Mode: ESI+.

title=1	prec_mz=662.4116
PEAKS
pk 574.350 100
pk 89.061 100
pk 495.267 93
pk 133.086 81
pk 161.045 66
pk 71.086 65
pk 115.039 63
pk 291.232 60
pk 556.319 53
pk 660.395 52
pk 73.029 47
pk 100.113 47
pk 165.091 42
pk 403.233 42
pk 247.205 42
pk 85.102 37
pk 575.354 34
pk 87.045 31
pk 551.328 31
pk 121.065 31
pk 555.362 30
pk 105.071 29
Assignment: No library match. No formula scored well. Low-mass fragments fit 115.039 C5H7O3+, 105.071 C8H9+, 100.113 C6H14N+, 89.061 C4H9O2+, 87.045 C4H7O2+, 85.102 C6H13+, 73.029 C3H5O2+, 71.086 C5H11+. It comes off at 14.4 min.

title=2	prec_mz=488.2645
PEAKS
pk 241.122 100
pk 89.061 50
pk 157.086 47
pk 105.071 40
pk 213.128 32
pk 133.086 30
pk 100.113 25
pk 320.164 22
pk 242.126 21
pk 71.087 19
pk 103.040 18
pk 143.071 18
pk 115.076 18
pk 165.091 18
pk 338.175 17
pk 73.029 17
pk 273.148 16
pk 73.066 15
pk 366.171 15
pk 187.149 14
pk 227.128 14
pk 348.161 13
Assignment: C27H38NO7+; most likely C27H37NO7 as [M+H]+. No structure assigned. It comes off at 14.4 min.
Peaks:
- 71.087 = C5H11+
- 73.029 = C3H5O2+
- 73.066 = C4H9O+
- 100.113 = C6H14N+
- 103.040 = C4H7O3+
- 105.071 = C8H9+
- 115.076 = C6H11O2+
- 157.086 = C8H13O3+
- 165.091 = C10H13O2+
- 187.149 = C14H19+
- 213.128 = C15H17O+
- 227.128 = C12H19O4+
- 241.122 = C16H17O2+
- 273.148 = C17H21O3+
- 320.164 = C18H24O5+•
- 338.175 = C21H24NO3+
- 366.171 = C19H26O7+•

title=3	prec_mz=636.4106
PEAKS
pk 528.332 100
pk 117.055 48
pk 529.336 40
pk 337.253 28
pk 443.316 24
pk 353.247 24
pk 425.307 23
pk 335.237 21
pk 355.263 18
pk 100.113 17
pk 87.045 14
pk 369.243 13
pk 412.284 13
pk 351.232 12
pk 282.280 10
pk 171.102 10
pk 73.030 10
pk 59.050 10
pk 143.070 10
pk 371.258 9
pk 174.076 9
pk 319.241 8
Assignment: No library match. Candidate ion formulas, none certain: C35H58NO9+ 0.39. Low-mass fragments fit 117.055 C5H9O3+, 100.113 C6H14N+, 87.045 C4H7O2+, 73.030 C3H5O2+, 59.050 C3H7O+. It comes off at 14.4 min.

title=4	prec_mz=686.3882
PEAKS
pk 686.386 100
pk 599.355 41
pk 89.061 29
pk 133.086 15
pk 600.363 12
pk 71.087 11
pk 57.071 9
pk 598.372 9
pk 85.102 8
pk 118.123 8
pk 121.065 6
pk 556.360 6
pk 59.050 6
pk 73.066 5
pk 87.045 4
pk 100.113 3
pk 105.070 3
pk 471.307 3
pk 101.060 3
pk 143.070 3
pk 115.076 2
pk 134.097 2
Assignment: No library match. Candidate ion formulas, none certain: C31H61NO13P+ 0.13. Low-mass fragments fit 134.097 C9H12N+, 118.123 C6H16NO+, 105.070 C8H9+, 100.113 C6H14N+, 89.061 C4H9O2+, 87.045 C4H7O2+, 85.102 C6H13+, 73.066 C4H9O+, 71.087 C5H11+, 59.050 C3H7O+, 57.071 C4H9+. It comes off at 14.4 min.

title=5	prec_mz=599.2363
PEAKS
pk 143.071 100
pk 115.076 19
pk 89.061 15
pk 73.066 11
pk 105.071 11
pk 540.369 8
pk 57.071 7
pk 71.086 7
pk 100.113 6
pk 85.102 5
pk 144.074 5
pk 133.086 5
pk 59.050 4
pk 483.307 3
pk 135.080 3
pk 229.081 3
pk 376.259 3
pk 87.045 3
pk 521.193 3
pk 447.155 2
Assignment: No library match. No formula scored well. Low-mass fragments fit 105.071 C8H9+, 100.113 C6H14N+, 89.061 C4H9O2+, 85.102 C6H13+, 73.066 C4H9O+, 71.086 C5H11+, 57.071 C4H9+. It comes off at 14.4 min.

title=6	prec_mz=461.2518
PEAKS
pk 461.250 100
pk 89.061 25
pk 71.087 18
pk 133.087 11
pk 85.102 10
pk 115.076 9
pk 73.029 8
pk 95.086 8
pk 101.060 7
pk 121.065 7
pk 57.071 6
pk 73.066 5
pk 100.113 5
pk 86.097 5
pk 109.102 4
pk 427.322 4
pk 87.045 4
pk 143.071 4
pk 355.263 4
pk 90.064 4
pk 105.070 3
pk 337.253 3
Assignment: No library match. No formula scored well. Low-mass fragments fit 109.102 C8H13+, 105.070 C8H9+, 101.060 C5H9O2+, 100.113 C6H14N+, 95.086 C7H11+, 89.061 C4H9O2+, 87.045 C4H7O2+, 86.097 C5H12N+, 85.102 C6H13+, 73.066 C4H9O+, 73.029 C3H5O2+, 71.087 C5H11+, 57.071 C4H9+. It comes off at 14.4 min.

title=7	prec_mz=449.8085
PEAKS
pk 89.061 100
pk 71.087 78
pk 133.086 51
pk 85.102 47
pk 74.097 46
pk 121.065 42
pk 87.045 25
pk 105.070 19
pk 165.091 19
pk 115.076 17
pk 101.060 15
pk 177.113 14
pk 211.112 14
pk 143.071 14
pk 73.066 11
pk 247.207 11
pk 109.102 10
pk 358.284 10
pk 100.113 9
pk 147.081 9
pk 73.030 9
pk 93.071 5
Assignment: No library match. No formula scored well. Low-mass fragments fit 115.076 C6H11O2+, 109.102 C8H13+, 105.070 C8H9+, 100.113 C6H14N+, 89.061 C4H9O2+, 87.045 C4H7O2+, 85.102 C6H13+, 74.097 C4H12N+, 73.066 C4H9O+, 73.030 C3H5O2+, 71.087 C5H11+. It comes off at 14.4 min.

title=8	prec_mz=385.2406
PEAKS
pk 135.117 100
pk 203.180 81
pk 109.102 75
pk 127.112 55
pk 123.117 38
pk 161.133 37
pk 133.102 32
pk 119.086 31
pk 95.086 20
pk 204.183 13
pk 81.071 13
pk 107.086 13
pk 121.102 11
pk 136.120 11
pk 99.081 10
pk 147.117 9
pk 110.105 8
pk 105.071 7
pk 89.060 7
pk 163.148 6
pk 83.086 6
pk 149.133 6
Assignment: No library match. Candidate ion formulas, none certain: C21H37O4S+ 0.35; C17H37O9+ 0.11. Low-mass fragments fit 163.148 C12H19+, 161.133 C12H17+, 149.133 C11H17+, 147.117 C11H15+, 135.117 C10H15+, 133.102 C10H13+, 123.117 C9H15+, 121.102 C9H13+, 119.086 C9H11+, 109.102 C8H13+, 107.086 C8H11+, 105.071 C8H9+, 99.081 C6H11O+, 95.086 C7H11+, 89.060 C4H9O2+, 83.086 C6H11+, 81.071 C6H9+. It comes off at 14.4 min.

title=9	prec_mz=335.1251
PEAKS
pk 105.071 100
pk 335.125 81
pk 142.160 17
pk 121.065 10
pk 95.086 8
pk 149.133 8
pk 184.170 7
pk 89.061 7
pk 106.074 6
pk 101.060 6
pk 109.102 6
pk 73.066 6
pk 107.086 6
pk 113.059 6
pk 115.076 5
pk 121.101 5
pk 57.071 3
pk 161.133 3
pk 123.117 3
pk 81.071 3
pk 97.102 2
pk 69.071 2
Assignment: [M+Na]+ of C19H20O4; probably Benzyl butyl phthalate, CCCCOC(=O)c1ccccc1C(=O)OCc1ccccc1 or a near isomer. This ion alone may not settle the call. It comes off at 14.5 min.
Peaks:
- 73.066 = C4H9O+
- 95.086 = C7H11+
- 101.060 = C5H9O2+
- 105.071 = C8H9+
- 107.086 = C8H11+
- 109.102 = C8H13+
- 113.059 = C4H10NaO2+
- 115.076 = C6H11O2+
- 121.065 = C8H9O+
- 121.101 = C9H13+
- 149.133 = C11H17+
- 335.125 = C19H20NaO4+ (precursor)

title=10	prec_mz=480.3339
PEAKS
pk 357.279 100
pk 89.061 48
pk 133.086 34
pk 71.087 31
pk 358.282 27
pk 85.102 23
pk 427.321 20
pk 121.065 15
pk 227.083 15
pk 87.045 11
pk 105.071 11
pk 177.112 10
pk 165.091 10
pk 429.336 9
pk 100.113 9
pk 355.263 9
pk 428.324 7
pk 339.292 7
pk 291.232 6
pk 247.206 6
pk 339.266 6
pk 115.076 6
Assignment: Ion formula probably C27H46NO6+. This ion alone may not settle the call. It comes off at 14.5 min.
Peaks:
- 71.087 = C5H11+
- 85.102 = C6H13+
- 87.045 = C4H7O2+
- 100.113 = C6H14N+
- 105.071 = C8H9+
- 115.076 = C6H11O2+
- 121.065 = C8H9O+
- 165.091 = C10H13O2+
- 247.206 = C17H27O+
- 291.232 = C19H31O2+
- 339.292 = C21H39O3+
- 355.263 = C24H35O2+
- 357.279 = C24H37O2+

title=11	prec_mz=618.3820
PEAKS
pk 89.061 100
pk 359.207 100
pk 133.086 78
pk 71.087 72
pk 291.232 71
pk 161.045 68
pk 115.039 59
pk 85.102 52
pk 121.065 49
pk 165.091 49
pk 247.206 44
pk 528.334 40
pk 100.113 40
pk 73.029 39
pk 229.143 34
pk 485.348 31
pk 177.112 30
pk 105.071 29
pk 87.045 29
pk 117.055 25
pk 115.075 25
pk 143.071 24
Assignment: Ion formula probably C31H56NO11+. It comes off at 14.5 min.
Peaks:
- 71.087 = C5H11+
- 73.029 = C3H5O2+
- 85.102 = C6H13+
- 87.045 = C4H7O2+
- 89.061 = C4H9O2+
- 105.071 = C8H9+
- 115.039 = C5H7O3+
- 115.075 = C6H11O2+
- 117.055 = C5H9O3+
- 121.065 = C8H9O+
- 133.086 = C6H13O3+
- 161.045 = C6H9O5+
- 165.091 = C10H13O2+
- 177.112 = C8H17O4+
- 229.143 = C12H21O4+
- 247.206 = C17H27O+
- 291.232 = C19H31O2+
- 359.207 = C18H31O7+
- 485.348 = C27H49O7+
- 528.334 = C31H46NO6+

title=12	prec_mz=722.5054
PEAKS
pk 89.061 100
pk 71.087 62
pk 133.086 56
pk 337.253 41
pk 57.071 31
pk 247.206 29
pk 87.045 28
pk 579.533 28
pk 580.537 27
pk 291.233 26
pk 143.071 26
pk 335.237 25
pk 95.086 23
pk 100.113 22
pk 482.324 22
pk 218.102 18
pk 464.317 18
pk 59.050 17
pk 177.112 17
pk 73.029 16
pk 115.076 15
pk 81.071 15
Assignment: Ion formula probably C37H72NO12+. It comes off at 14.5 min.
Peaks:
- 57.071 = C4H9+
- 59.050 = C3H7O+
- 71.087 = C5H11+
- 73.029 = C3H5O2+
- 81.071 = C6H9+
- 87.045 = C4H7O2+
- 89.061 = C4H9O2+
- 95.086 = C7H11+
- 115.076 = C6H11O2+
- 133.086 = C6H13O3+
- 177.112 = C8H17O4+
- 218.102 = C9H16NO5+
- 247.206 = C17H27O+
- 291.233 = C19H31O2+
- 335.237 = C24H31O+
- 337.253 = C24H33O+

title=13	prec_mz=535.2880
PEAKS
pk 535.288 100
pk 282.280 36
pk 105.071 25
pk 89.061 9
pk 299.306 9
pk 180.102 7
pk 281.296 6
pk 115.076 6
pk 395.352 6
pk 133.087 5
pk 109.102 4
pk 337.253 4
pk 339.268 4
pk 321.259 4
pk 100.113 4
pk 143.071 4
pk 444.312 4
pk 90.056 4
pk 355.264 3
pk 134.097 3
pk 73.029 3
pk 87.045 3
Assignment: Ion formula probably C27H44NaO9+. This ion alone may not settle the call. It comes off at 14.5 min.

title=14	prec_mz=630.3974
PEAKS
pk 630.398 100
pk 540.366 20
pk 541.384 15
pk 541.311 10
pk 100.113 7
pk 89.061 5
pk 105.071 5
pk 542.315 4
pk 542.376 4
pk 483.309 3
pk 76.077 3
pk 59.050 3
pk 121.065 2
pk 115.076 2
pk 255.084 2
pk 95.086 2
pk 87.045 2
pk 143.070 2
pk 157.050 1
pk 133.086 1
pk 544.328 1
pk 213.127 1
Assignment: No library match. No formula scored well. Low-mass fragments fit 105.071 C8H9+, 100.113 C6H14N+, 95.086 C7H11+, 89.061 C4H9O2+, 87.045 C4H7O2+, 76.077 C3H10NO+, 59.050 C3H7O+. It comes off at 14.5 min.

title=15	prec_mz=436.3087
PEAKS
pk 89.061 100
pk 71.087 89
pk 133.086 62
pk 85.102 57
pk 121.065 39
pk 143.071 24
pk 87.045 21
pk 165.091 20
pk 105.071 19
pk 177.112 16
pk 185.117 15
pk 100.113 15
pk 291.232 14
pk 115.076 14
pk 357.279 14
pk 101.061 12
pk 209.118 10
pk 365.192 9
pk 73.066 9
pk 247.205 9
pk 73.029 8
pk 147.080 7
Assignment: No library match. Candidate ion formulas, none certain: C22H46NO5S+ 0.52. Assuming C22H46NO5S+: fragment formulas: 291.232 C19H31O2+, 209.118 C12H17O3+, 185.117 C10H17O3+, 165.091 C10H13O2+, 147.080 C10H11O+, 121.065 C8H9O+, 115.076 C6H11O2+, 105.071 C8H9+, 101.061 C5H9O2+, 100.113 C6H14N+, 87.045 C4H7O2+, 85.102 C6H13+, 73.066 C4H9O+, 73.029 C3H5O2+, 71.087 C5H11+. It comes off at 14.5 min.

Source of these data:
Organism: Fusarium fujikuroi
MS platform: Q Exactive
Treatment: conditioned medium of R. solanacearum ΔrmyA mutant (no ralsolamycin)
Medium: high-nitrogen ICI medium (60 mM NH4NO3)
Material: culture extract
Project: Fusarium
